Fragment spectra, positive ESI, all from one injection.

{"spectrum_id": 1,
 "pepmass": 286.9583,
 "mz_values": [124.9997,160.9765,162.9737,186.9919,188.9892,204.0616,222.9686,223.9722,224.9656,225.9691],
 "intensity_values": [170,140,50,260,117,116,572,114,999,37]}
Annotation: Composition C6H13Cl3O4P+; not identified further. What was isolated is the M+2 isotope of that ion. tR 26.4 min.

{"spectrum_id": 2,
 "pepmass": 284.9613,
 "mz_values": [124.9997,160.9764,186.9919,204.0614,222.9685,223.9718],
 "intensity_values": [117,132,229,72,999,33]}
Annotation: Tentatively Tris(2-chloroethyl) phosphate, O=P(OCCCl)(OCCCl)OCCCl or a related isomer (C6H12Cl3O4P, [M+H]+). tR 26.5 min.
Ranked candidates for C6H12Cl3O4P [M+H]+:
Tris(2-chloroethyl) phosphate, O=P(OCCCl)(OCCCl)OCCCl: 0.43
other: 0.57

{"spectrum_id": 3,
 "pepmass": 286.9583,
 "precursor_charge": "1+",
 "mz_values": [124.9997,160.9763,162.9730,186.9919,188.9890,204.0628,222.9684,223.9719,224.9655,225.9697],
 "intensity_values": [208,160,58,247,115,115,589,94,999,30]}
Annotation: Composition C6H13Cl3O4P+; not identified further. What was isolated is the M+2 isotope of that ion. tR 26.5 min.

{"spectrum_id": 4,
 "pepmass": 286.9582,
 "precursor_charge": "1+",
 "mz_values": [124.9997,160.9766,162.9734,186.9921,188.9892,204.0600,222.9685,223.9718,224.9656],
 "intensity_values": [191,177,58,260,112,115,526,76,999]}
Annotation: Reads as inorganic or metal-containing ion. tR 26.6 min.

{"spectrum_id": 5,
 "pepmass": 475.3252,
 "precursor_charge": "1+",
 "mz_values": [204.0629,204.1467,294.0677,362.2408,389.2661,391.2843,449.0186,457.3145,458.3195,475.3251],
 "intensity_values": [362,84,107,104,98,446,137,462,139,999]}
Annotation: Precursor loses H2O to 457.3145. Formula candidates: C24H44N4NaO4+ (score 0.14, explains 56%). tR 26.6 min.

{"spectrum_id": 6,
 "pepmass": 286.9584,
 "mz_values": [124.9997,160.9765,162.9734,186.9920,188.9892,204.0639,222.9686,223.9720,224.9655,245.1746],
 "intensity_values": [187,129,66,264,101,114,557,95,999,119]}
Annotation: Reads as inorganic or metal-containing ion. tR 26.7 min.

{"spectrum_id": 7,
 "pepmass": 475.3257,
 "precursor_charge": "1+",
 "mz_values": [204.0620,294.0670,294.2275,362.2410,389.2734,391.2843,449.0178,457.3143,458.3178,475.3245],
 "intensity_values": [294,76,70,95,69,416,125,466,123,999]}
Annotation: Precursor loses H2O to 457.3143. Formula candidates: C24H44N4NaO4+ (score 0.21, explains 43%). tR 26.7 min.

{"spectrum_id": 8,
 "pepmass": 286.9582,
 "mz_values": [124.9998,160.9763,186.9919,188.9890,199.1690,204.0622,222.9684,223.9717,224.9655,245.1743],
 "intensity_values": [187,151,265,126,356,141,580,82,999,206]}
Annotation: Reads as inorganic or metal-containing ion. tR 26.9 min.

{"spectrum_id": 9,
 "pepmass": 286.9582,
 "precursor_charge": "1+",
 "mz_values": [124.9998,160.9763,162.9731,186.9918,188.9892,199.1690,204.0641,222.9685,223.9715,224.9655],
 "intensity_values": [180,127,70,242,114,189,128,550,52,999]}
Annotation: Tentative composition C6H13Cl3O4P+. What was isolated is the M+2 isotope of that ion. tR 27.0 min.

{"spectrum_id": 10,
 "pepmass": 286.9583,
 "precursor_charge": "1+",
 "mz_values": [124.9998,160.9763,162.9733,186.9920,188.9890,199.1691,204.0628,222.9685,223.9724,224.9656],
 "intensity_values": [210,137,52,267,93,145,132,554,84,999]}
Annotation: Tentative composition C6H13Cl3O4P+. What was isolated is the M+2 isotope of that ion. tR 27.1 min.

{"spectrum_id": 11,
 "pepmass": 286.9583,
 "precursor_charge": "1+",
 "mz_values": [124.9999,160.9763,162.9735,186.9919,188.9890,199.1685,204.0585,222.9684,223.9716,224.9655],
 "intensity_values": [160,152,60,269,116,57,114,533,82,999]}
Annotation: Tentative composition C6H13Cl3O4P+. What was isolated is the M+2 isotope of that ion. tR 27.2 min.

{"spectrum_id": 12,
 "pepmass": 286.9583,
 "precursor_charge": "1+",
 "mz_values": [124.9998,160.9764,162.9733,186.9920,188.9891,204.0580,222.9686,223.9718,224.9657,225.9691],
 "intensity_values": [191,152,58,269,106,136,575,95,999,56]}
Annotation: Tentative composition C6H13Cl3O4P+. What was isolated is the M+2 isotope of that ion. tR 27.3 min.

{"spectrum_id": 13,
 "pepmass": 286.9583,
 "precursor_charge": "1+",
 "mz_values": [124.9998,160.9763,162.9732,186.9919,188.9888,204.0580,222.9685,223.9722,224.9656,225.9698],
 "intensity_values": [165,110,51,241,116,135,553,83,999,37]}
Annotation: Tentative composition C6H13Cl3O4P+. What was isolated is the M+2 isotope of that ion. tR 27.3 min.

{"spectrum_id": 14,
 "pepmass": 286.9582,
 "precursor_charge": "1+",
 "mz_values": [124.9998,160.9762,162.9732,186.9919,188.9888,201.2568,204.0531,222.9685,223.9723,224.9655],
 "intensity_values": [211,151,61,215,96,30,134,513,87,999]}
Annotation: Composition C6H13Cl3O4P+; not identified further. What was isolated is the M+2 isotope of that ion. tR 27.5 min.

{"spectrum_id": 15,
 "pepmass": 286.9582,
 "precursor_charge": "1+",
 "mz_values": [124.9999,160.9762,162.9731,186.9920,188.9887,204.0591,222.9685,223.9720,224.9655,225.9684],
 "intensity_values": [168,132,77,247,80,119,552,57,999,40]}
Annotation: Composition C6H13Cl3O4P+; not identified further. What was isolated is the M+2 isotope of that ion. tR 27.6 min.

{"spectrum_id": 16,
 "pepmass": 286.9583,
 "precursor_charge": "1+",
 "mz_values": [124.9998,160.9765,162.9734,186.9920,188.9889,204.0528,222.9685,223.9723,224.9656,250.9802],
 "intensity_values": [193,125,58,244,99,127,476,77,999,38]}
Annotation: Composition C6H13Cl3O4P+; not identified further. What was isolated is the M+2 isotope of that ion. tR 27.7 min.

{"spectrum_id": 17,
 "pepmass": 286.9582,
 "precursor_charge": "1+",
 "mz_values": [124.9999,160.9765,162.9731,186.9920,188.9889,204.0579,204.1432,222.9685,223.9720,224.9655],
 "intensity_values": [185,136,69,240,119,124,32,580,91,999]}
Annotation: Composition C6H13Cl3O4P+; not identified further. What was isolated is the M+2 isotope of that ion. tR 27.8 min.

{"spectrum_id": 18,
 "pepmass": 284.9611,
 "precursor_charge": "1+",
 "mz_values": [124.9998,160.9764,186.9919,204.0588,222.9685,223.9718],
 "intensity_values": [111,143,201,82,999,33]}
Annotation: Tentatively Tris(2-chloroethyl) phosphate, O=P(OCCCl)(OCCCl)OCCCl or a related isomer (C6H12Cl3O4P, [M+H]+). tR 27.9 min.
Ranked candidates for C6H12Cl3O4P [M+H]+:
Tris(2-chloroethyl) phosphate, O=P(OCCCl)(OCCCl)OCCCl: 0.42
other: 0.58

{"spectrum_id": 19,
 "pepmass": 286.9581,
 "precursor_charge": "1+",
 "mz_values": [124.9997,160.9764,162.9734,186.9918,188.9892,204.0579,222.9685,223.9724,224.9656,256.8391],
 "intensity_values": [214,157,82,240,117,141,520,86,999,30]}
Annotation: Tentative composition C6H13Cl3O4P+. What was isolated is the M+2 isotope of that ion. tR 28.0 min.

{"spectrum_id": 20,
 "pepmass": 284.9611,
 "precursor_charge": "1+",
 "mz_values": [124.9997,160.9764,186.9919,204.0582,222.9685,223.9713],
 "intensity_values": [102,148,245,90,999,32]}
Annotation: Tentatively Tris(2-chloroethyl) phosphate, O=P(OCCCl)(OCCCl)OCCCl or a related isomer (C6H12Cl3O4P, [M+H]+). tR 28.0 min.
Ranked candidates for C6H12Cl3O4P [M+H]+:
Tris(2-chloroethyl) phosphate, O=P(OCCCl)(OCCCl)OCCCl: 0.42
other: 0.58

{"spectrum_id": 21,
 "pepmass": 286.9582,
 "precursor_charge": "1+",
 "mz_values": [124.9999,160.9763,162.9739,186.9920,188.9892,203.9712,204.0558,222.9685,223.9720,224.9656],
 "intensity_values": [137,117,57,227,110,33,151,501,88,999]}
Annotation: Tentative composition C6H13Cl3O4P+. What was isolated is the M+2 isotope of that ion. tR 28.1 min.

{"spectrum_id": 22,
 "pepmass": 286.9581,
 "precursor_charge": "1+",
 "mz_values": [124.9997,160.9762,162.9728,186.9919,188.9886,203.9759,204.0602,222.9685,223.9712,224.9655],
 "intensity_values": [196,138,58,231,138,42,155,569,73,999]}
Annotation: Tentative composition C6H13Cl3O4P+. What was isolated is the M+2 isotope of that ion. tR 28.6 min.

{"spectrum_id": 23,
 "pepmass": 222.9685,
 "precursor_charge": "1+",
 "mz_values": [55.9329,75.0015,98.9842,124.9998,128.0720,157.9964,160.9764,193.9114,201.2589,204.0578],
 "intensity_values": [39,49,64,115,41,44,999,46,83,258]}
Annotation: Tentatively Bis(2-chloroethyl) phosphate, O=P(O)(OCCCl)OCCCl or a related isomer (C4H9Cl2O4P, [M+H]+). A better scan would help confirm this. tR 28.9 min.
Ranked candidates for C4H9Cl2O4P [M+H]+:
Bis(2-chloroethyl) phosphate, O=P(O)(OCCCl)OCCCl: 0.27
other: 0.73

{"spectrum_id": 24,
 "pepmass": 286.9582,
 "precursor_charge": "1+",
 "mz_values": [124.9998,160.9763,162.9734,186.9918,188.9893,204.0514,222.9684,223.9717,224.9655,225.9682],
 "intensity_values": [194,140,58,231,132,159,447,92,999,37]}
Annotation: Reads as inorganic or metal-containing ion. tR 29.1 min.

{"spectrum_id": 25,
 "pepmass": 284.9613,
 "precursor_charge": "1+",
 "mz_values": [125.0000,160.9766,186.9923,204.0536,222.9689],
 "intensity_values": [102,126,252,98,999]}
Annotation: Tentative composition C6H13Cl3O4P+. This spectrum alone may not be enough to confirm it. tR 29.2 min.

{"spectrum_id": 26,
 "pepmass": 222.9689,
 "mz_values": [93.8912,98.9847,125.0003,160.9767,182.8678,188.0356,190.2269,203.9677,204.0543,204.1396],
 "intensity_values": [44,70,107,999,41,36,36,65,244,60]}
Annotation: Tentative composition C4H10Cl2O4P+. A better scan would help confirm this. tR 29.2 min.

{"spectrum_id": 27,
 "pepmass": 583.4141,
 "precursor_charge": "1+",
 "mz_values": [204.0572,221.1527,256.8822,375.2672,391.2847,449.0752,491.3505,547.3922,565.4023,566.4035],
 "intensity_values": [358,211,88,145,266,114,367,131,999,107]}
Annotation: Precursor loses H2O to 565.4023, 2 H2O to 547.3922. tR 29.4 min.

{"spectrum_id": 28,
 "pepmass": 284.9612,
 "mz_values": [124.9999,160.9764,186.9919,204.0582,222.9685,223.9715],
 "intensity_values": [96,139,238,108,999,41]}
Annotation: Tentative composition C6H13Cl3O4P+. This spectrum alone may not be enough to confirm it. tR 29.4 min.
Ranked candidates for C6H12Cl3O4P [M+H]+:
Tris(2-chloroethyl) phosphate, O=P(OCCCl)(OCCCl)OCCCl: 0.51
other: 0.49

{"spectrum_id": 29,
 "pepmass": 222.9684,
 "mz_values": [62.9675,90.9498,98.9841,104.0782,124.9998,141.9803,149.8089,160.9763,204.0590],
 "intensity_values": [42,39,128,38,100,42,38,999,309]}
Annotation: Tentative composition C4H10Cl2O4P+. Class: Organic phosphoric acids and derivatives. May be an in-source fragment. tR 29.5 min.

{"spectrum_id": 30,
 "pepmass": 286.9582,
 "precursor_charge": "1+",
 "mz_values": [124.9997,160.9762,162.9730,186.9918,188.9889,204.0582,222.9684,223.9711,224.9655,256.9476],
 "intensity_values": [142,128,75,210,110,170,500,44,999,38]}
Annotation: Reads as inorganic or metal-containing ion. tR 29.6 min.

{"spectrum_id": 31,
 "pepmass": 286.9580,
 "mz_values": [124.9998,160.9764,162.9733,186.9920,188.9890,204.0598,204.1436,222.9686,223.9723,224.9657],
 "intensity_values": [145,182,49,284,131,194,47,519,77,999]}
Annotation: Reads as inorganic or metal-containing ion. tR 29.7 min.

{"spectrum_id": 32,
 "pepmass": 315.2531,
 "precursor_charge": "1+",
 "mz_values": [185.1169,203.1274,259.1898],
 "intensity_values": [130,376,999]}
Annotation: [M+H]+ of C18H34O4, probably Dibutyl sebacate, CCCCOC(=O)CCCCCCCCC(=O)OCCCC. tR 30.1 min.
Peak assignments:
185.1169: C10H17O3+ (C8H18O lost)
203.1274: C10H19O4+ (C8H16 lost)
259.1898: C14H27O4+ (C4H8 lost)
Ranked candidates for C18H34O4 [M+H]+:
Dibutyl sebacate, CCCCOC(=O)CCCCCCCCC(=O)OCCCC: 0.87
other: 0.13

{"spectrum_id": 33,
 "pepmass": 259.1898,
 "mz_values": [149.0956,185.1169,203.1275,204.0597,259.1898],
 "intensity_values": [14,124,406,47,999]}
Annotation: Tentative composition C14H27O4+. A better scan would help confirm this. tR 30.2 min.
Peak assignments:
185.1169: C10H17O3+ (C4H10O lost)
203.1275: C10H19O4+ (C4H8 lost)
259.1898: precursor

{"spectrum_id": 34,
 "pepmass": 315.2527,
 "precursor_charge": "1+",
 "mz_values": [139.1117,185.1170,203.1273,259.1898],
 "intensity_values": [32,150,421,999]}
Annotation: [M+H]+ of C18H34O4, probably Dibutyl sebacate, CCCCOC(=O)CCCCCCCCC(=O)OCCCC. tR 30.2 min.
Peak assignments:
185.1170: C10H17O3+ (C8H18O lost)
203.1273: C10H19O4+ (C8H16 lost)
259.1898: C14H27O4+ (C4H8 lost)
Ranked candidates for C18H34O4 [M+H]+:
Dibutyl sebacate, CCCCOC(=O)CCCCCCCCC(=O)OCCCC: 0.87
other: 0.13

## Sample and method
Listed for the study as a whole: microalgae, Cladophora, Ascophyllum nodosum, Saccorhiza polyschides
Acquired on: LTQ Orbitrap
Study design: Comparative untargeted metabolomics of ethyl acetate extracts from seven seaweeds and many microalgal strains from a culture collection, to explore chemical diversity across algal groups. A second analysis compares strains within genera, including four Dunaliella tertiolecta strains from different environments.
Strain: CCAP 66-22A
Extract: ethyl acetate
Material: microalgal culture extract
Title: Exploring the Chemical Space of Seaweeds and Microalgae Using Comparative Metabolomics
